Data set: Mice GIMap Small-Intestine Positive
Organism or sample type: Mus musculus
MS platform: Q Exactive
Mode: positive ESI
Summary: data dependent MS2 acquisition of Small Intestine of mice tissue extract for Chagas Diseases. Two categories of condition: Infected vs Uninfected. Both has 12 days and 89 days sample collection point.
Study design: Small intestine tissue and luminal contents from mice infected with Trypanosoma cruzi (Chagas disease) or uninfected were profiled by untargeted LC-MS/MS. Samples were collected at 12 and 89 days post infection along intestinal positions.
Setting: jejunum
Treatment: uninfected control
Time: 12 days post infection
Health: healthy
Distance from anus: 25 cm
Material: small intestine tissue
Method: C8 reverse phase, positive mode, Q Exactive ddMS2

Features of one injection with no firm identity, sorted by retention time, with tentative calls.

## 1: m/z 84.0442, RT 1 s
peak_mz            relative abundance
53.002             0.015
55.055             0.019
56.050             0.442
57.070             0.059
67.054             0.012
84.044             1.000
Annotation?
Likely formula C4H5NO ([M+H]+, ion C4H6NO+). Estimated probability 0.80.
Assigned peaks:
  56.050 = C3H6N+ (CO lost)
  84.044 = C4H6NO+ precursor

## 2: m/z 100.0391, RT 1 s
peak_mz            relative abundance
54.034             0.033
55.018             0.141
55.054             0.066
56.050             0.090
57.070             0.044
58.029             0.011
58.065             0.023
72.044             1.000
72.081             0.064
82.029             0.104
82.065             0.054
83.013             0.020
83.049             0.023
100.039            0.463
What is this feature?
[M+H]+ of C4H5NO2; best candidate, uncertain: Succinimide, O=C1CCC(=O)N1. Estimated probability 0.56.
Assigned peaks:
  55.018 = C3H3O+ (CH3NO lost)
  56.050 = C3H6N+ (CO2 lost)
  72.044 = C3H6NO+ (CO lost)
  82.029 = C4H4NO+ (H2O lost)
  100.039 = C4H6NO2+ precursor
Chance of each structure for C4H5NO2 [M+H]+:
  Succinimide, O=C1CCC(=O)N1, p=56%
  5-iminooxolan-2-one, N=C1CCC(=O)O1, p=12%
  other, p=32%

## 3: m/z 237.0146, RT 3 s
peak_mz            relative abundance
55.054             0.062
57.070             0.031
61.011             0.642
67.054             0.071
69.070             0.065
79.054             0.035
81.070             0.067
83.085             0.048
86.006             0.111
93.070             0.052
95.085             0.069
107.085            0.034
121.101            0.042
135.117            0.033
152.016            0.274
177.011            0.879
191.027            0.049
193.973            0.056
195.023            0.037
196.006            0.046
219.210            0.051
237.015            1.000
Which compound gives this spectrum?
[M+H]+ of C10H8N2OS2; best candidate, uncertain: 2-(4,5-dihydro-1,3-thiazol-2-yl)-1,3-benzothiazol-6-ol, Oc1ccc2nc(C3=NCCS3)sc2c1. Likely class: Benzothiazoles. Estimated probability 0.52.
Assigned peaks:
  61.011 = C2H5S+ (C8H4N2OS lost)
  79.054 = C6H7+ (C4H2N2OS2 lost)
  86.006 = C3H4NS+ (C7H5NOS lost)
  152.016 = C7H6NOS+ (C3H3NS lost)
  177.011 = C8H5N2OS+ (C2H4S lost)
  191.027 = C9H7N2OS+ (CH2S lost)
  237.015 = C10H9N2OS2+ precursor
Chance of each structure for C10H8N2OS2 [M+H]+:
  2-(4,5-dihydro-1,3-thiazol-2-yl)-1,3-benzothiazol-6-ol, Oc1ccc2nc(C3=NCCS3)sc2c1, p=52%
  2-(4,5-dihydro-1,3-thiazol-2-yl)-1,2-benzothiazol-3-one, O=c1c2ccccc2sn1C1=NCCS1, p=4%
  2-(4,5-dihydro-1,3-thiazol-2-yl)-1,3-benzothiazol-4-ol, Oc1cccc2sc(C3=NCCS3)nc12, p=4%
  other, p=40%

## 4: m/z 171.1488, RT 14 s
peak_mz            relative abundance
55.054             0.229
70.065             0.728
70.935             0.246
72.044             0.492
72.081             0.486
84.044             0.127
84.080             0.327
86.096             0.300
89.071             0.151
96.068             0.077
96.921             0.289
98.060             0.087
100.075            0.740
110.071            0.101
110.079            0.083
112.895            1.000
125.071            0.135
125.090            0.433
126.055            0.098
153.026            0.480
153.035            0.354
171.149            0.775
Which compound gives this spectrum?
Likely formula C9H18N2O ([M+H]+, ion C9H19N2O+). A better scan would help confirm this. Estimated probability 0.79.
Assigned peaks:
  55.054 = C4H7+ (C5H12N2O lost)
  70.065 = C4H8N+ (C5H11NO lost)
  72.044 = C3H6NO+ (C6H13N lost)
  72.081 = C4H10N+ (C5H9NO lost)
  84.044 = C4H6NO+ (C5H13N lost)
  84.080 = C5H10N+ (C4H9NO lost)
  86.096 = C5H12N+ (C4H7NO lost)
  89.071 = C3H9N2O+ (C6H10 lost)
  98.060 = C5H8NO+ (C4H11N lost)
  100.075 = C5H10NO+ (C4H9N lost)
  171.149 = C9H19N2O+ precursor

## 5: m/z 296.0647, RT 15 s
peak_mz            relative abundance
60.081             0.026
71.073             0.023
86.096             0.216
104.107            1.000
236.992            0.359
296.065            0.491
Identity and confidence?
[M+K]+ of C8H20NO6P, probably Glycero-3-phosphocholine, C[N+](C)(C)CCOP(=O)([O-])OCC(O)CO. Likely class: Glycerophospholipids. Estimated probability 0.87.
Assigned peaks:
  86.096 = C5H12N+
  104.107 = C5H14NO+ choline
  236.992 = C5H11KO6P+ from *CCOP(=O)([O-])OCC(O)CO
  296.065 = C8H20KNO6P+ precursor
Chance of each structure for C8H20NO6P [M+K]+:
  Glycero-3-phosphocholine, C[N+](C)(C)CCOP(=O)([O-])OCC(O)CO, p=87%
  other, p=13%

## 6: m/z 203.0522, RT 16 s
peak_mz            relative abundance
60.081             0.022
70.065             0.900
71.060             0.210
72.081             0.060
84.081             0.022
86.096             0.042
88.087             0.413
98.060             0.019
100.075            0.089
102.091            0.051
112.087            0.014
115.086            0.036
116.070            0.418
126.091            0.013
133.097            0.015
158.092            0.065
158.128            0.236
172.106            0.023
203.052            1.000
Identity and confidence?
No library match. No confident formula. Small ions: 71.060 C3H7N2+.

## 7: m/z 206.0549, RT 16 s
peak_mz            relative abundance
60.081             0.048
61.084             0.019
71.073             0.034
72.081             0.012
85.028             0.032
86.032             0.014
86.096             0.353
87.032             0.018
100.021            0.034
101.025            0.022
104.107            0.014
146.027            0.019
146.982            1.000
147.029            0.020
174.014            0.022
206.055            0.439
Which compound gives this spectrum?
[M+Na]+ of C5H14NO4P, probably Phosphocholine, C[N+](C)(C)CCOP(=O)([O-])O. Estimated probability 0.72.
Assigned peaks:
  60.081 = C3H10N+ protonated trimethylamine
  86.096 = C5H12N+ (H2NaO4P lost)
  146.982 = C2H5NaO4P+ (C3H9N lost)
  206.055 = C5H14NNaO4P+ precursor
Chance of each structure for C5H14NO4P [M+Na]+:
  Phosphocholine, C[N+](C)(C)CCOP(=O)([O-])O, p=72%
  other, p=28%

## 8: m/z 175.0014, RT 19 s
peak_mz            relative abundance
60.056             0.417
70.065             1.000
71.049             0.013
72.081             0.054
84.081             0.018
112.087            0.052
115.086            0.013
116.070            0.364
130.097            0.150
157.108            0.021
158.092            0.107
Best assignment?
Tentative composition C5H4KN4O+. This ion alone may not settle the call. Some main peaks are unassigned, so the spectrum may be mixed.

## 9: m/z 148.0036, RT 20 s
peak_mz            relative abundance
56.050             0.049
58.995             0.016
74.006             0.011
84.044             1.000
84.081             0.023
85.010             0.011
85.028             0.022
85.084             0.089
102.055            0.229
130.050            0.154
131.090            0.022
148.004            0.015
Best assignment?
The ion is C2H7NNaO3S+. This ion alone may not settle the call. Some main peaks are unassigned, so the spectrum may be mixed.

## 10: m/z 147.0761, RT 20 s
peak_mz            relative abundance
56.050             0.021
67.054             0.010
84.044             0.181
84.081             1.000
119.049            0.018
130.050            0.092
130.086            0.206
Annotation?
The ion is C5H11N2O3+.

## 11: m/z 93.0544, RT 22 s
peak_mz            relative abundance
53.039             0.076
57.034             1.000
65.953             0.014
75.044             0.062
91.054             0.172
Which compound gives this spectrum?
[M+H]+ of C3H8O3, probably Glycerol, OCC(O)CO. Likely class: Organooxygen compounds. Estimated probability 0.75.
Assigned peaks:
  57.034 = C3H5O+ (2 H2O lost)
  75.044 = C3H7O2+ (H2O lost)
Chance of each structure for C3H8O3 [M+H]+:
  Glycerol, OCC(O)CO, p=75%
  other, p=25%

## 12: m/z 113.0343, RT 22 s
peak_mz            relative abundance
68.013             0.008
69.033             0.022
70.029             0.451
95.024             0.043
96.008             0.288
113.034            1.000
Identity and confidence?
[M+H]+ of C4H4N2O2, probably Uracil, O=c1cc[nH]c(=O)[nH]1. Likely class: Diazines. Estimated probability 0.80.
Assigned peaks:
  70.029 = C3H4NO+ (HNCO lost)
  95.024 = C4H3N2O+ (H2O lost)
  96.008 = C4H2NO2+ (NH3 lost)
  113.034 = C4H5N2O2+ precursor
Chance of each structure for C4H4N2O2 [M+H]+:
  Uracil, O=c1cc[nH]c(=O)[nH]1, p=80%
  other, p=20%

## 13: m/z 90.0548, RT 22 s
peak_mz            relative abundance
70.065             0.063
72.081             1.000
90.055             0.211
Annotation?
The ion is C3H8NO2+. Some main peaks are unassigned, so the spectrum may be mixed.

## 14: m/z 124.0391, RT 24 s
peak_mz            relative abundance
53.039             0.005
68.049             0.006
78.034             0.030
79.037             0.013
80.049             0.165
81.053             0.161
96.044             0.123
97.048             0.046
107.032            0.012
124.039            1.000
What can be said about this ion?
[M+H]+ of C6H5NO2, probably nicotinic acid, O=C(O)c1cccnc1. Estimated probability 0.84.
Assigned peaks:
  78.034 = C5H4N+ (CH2O2 lost)
  80.049 = C5H6N+ (CO2 lost)
  96.044 = C5H6NO+ (CO lost)
  124.039 = C6H6NO2+ precursor
Chance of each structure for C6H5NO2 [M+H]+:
  nicotinic acid, O=C(O)c1cccnc1, p=84%
  other, p=16%

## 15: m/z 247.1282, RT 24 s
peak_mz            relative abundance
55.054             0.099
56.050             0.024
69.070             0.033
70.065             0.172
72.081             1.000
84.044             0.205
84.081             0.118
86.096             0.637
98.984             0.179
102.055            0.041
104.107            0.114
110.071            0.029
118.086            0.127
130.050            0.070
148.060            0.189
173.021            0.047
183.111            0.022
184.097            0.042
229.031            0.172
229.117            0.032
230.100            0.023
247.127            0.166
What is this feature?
Likely Val-Glu, CC(C)C(N)C(=O)NC(CCC(=O)O)C(=O)O or a close isomer (C10H18N2O5, [M+H]+). Estimated probability 0.71.
Assigned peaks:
  55.054 = C4H7+ (C6H12N2O5 lost)
  70.065 = C4H8N+ (C6H11NO5 lost)
  72.081 = C4H10N+ (C6H9NO5 lost)
  84.044 = C4H6NO+ (C6H13NO4 lost)
  84.081 = C5H10N+ (C5H9NO5 lost)
  86.096 = C5H12N+ (C5H7NO5 lost)
  102.055 = C4H8NO2+ (C6H11NO3 lost)
  104.107 = C5H14NO+ (C5H5NO4 lost)
  118.086 = C5H12NO2+ (C5H7NO3 lost)
  130.050 = C5H8NO3+ (C5H11NO2 lost)
  148.060 = C5H10NO4+ (C5H9NO lost)
  184.097 = C9H14NO3+ (CH5NO2 lost)
  247.127 = C10H19N2O5+ precursor
Chance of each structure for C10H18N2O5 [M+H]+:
  Val-Glu, CC(C)C(N)C(=O)NC(CCC(=O)O)C(=O)O, p=71%
  other, p=29%
